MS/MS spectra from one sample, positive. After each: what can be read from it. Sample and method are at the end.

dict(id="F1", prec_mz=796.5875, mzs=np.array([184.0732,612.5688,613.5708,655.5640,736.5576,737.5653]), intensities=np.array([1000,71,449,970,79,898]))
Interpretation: Tentative composition C45H83NO8P+. Class: Glycerophospholipids. Eluted at 441 s.
Peak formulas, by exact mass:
- 184.0732: C5H15NO4P+
- 613.5708: C38H78O3P+
- 655.5640: C43H75O4+

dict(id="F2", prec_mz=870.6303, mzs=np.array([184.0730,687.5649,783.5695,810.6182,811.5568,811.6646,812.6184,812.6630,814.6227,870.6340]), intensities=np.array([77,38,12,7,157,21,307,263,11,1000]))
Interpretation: Tentative composition C50H90NNaO7P+. This scan alone may not settle the call. Eluted at 442 s.

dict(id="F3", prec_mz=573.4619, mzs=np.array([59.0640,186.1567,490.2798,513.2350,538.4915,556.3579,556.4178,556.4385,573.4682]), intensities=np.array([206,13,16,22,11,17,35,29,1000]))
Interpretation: Tentative composition C35H66KO3+. Another ion of the same compound would help confirm this. Eluted at 443 s.

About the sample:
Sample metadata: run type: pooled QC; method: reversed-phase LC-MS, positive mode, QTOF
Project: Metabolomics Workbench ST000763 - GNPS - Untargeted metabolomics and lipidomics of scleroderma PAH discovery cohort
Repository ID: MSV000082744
